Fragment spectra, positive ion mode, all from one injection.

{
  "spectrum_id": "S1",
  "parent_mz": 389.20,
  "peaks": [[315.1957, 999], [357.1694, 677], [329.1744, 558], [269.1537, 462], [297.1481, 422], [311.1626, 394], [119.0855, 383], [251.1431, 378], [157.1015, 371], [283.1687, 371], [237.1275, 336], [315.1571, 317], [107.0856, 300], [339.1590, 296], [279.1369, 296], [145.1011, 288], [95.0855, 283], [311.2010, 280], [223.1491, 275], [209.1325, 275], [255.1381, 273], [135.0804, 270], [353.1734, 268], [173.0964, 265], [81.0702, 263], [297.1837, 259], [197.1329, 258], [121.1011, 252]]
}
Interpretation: Small ions: 145.1011 C11H13+, 135.0804 C9H11O+, 121.1011 C9H13+, 119.0855 C9H11+, 107.0856 C8H11+, 95.0855 C7H11+, 81.0702 C6H9+. Eluted at 9.8 min.

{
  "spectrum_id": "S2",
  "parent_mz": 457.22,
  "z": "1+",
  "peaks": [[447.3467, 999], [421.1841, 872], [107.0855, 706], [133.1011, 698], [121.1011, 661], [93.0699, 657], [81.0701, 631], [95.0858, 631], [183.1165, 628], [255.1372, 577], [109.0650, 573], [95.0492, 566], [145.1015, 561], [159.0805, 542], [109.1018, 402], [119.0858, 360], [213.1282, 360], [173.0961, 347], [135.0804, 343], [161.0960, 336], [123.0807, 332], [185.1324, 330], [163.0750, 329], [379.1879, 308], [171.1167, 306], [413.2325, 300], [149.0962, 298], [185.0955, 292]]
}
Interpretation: Small ions: 171.1167 C13H15+, 149.0962 C10H13O+, 145.1015 C11H13+, 135.0804 C9H11O+, 133.1011 C10H13+, 123.0807 C8H11O+, 121.1011 C9H13+, 119.0858 C9H11+, 109.0650 C7H9O+, 107.0855 C8H11+, 95.0858 C7H11+, 95.0492 C6H7O+, 93.0699 C7H9+, 81.0701 C6H9+. Eluted at 9.8 min.

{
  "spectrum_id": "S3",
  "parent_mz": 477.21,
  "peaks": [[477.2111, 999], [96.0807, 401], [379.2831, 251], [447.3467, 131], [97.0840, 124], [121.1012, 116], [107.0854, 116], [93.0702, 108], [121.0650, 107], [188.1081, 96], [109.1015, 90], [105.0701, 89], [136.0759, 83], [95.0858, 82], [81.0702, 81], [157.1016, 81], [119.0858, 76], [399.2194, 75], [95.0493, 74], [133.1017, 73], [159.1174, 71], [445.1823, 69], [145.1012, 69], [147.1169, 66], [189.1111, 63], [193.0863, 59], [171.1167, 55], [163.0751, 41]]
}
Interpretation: Small ions: 171.1167 C13H15+, 147.1169 C11H15+, 145.1012 C11H13+, 136.0759 C8H10NO+, 133.1017 C10H13+, 121.1012 C9H13+, 121.0650 C8H9O+, 119.0858 C9H11+, 109.1015 C8H13+, 107.0854 C8H11+, 105.0701 C8H9+, 96.0807 C6H10N+, 95.0858 C7H11+, 95.0493 C6H7O+, 93.0702 C7H9+, 81.0702 C6H9+. Possible markers: 136.0759 (tyrosine immonium). Eluted at 9.5 min.

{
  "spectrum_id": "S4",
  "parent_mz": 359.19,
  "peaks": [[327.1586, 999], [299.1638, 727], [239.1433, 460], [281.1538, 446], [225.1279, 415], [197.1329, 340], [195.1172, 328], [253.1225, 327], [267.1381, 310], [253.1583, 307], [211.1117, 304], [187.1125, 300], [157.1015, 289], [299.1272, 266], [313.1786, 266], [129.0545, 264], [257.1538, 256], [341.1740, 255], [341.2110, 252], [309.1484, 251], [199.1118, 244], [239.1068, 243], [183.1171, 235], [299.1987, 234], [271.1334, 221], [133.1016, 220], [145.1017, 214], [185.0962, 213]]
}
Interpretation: Small ions: 145.1017 C11H13+, 133.1016 C10H13+, 129.0545 C6H9O3+. Eluted at 9.7 min.

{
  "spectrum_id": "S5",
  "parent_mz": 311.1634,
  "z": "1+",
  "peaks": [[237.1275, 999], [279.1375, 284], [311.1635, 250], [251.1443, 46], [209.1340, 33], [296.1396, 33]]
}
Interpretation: No confident match or formula. Eluted at 9.6 min.

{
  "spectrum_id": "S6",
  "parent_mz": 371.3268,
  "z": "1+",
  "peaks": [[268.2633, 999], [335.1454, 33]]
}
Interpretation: Unassigned. Eluted at 9.6 min.

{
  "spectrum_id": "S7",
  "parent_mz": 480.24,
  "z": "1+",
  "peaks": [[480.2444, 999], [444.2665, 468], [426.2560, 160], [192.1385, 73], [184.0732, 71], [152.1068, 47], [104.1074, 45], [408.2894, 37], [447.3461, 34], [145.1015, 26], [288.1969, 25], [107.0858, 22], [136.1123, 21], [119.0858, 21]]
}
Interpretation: Small ions: 152.1068 C9H14NO+, 145.1015 C11H13+, 104.1074 C5H14NO+. Eluted at 9.7 min.

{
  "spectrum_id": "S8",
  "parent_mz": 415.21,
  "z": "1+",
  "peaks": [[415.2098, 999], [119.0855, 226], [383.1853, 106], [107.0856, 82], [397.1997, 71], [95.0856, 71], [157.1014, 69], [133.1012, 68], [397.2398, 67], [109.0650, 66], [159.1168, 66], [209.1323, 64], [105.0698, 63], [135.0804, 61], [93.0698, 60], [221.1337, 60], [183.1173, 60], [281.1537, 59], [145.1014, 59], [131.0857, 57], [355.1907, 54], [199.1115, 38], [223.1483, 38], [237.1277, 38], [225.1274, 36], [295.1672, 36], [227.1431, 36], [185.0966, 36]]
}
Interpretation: Small ions: 159.1168 C12H15+, 145.1014 C11H13+, 135.0804 C9H11O+, 133.1012 C10H13+, 131.0857 C10H11+, 119.0855 C9H11+, 109.0650 C7H9O+, 107.0856 C8H11+, 105.0698 C8H9+, 95.0856 C7H11+, 93.0698 C7H9+. Eluted at 9.9 min.

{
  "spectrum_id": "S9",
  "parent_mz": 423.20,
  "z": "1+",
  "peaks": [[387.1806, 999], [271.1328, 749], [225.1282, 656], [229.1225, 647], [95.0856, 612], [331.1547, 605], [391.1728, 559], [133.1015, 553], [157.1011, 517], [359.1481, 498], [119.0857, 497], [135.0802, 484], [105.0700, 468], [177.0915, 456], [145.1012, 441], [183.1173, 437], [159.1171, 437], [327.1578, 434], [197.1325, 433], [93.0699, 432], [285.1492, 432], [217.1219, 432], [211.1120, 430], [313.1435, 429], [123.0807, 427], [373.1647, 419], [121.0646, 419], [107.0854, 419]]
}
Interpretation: Small ions: 159.1171 C12H15+, 145.1012 C11H13+, 135.0802 C9H11O+, 133.1015 C10H13+, 123.0807 C8H11O+, 121.0646 C8H9O+, 119.0857 C9H11+, 107.0854 C8H11+, 105.0700 C8H9+, 95.0856 C7H11+, 93.0699 C7H9+. Eluted at 9.5 min.

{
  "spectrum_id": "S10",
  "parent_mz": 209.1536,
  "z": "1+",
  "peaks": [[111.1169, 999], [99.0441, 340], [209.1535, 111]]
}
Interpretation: Small ions: 111.1169 C8H15+, 99.0441 C5H7O2+. Eluted at 9.8 min.

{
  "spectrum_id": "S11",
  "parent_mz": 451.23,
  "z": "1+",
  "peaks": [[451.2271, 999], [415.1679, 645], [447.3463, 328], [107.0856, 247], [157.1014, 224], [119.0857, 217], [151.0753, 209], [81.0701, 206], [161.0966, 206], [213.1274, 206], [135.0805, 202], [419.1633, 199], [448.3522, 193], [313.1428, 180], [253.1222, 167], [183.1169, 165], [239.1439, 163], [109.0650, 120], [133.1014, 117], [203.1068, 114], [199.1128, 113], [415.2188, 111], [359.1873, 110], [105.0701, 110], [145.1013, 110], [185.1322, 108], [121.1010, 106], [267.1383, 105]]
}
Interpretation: Small ions: 145.1013 C11H13+, 135.0805 C9H11O+, 133.1014 C10H13+, 121.1010 C9H13+, 119.0857 C9H11+, 109.0650 C7H9O+, 107.0856 C8H11+, 105.0701 C8H9+, 81.0701 C6H9+. Eluted at 9.6 min.

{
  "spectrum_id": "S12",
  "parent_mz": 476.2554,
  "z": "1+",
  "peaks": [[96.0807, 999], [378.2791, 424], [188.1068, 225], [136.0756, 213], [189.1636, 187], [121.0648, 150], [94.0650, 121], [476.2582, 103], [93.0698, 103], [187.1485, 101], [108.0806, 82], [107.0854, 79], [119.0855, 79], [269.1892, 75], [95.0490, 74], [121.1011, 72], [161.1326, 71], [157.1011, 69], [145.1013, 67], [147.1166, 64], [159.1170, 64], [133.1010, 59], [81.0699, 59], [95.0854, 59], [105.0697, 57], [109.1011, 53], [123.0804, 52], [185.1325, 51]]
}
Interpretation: Small ions: 161.1326 C12H17+, 159.1170 C12H15+, 147.1166 C11H15+, 145.1013 C11H13+, 136.0756 C8H10NO+, 133.1010 C10H13+, 123.0804 C8H11O+, 121.1011 C9H13+, 121.0648 C8H9O+, 119.0855 C9H11+, 109.1011 C8H13+, 108.0806 C7H10N+, 107.0854 C8H11+, 105.0697 C8H9+, 96.0807 C6H10N+, 95.0854 C7H11+, 95.0490 C6H7O+, 94.0650 C6H8N+, 93.0698 C7H9+, 81.0699 C6H9+. Possible markers: 136.0756 (tyrosine immonium). Eluted at 9.5 min.

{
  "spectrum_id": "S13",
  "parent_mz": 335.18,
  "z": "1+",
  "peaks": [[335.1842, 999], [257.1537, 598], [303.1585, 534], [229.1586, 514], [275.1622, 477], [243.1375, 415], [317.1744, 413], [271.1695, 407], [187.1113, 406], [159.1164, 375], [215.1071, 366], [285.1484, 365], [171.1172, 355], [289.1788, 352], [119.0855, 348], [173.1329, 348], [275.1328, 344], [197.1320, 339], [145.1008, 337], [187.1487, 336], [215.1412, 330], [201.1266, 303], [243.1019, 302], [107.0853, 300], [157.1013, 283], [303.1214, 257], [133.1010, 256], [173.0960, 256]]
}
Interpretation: Reads as calcium adduct ion (CaC14H33NO3S+). Eluted at 9.4 min.

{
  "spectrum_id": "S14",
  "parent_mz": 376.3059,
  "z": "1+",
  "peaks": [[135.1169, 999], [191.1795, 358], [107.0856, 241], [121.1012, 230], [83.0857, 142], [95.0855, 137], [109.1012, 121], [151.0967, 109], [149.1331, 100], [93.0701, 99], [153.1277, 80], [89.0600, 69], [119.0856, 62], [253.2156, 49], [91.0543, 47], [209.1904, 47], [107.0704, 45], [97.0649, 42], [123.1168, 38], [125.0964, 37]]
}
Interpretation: Small ions: 153.1277 C10H17O+, 151.0967 C6H15O4+, 135.1169 C10H15+, 121.1012 C9H13+, 119.0856 C9H11+, 109.1012 C8H13+, 107.0856 C8H11+, 95.0855 C7H11+, 93.0701 C7H9+, 89.0600 C4H9O2+, 83.0857 C6H11+. Eluted at 9.7 min.

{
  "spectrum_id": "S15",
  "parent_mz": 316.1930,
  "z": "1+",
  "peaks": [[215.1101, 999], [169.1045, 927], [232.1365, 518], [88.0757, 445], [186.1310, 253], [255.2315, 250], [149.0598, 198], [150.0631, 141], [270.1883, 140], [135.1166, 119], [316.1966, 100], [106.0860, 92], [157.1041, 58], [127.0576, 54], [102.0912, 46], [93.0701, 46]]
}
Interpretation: Small ions: 135.1166 C10H15+, 106.0860 C4H12NO2+, 88.0757 C4H10NO+. Eluted at 9.9 min.

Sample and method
Source given for the study: environmental samples
Mass spectrometer: Q Exactive
Extract: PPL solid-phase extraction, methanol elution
Latitude and longitude as deposited: 34.85 N, 121.42 W
Material: seawater dissolved organic matter
Method: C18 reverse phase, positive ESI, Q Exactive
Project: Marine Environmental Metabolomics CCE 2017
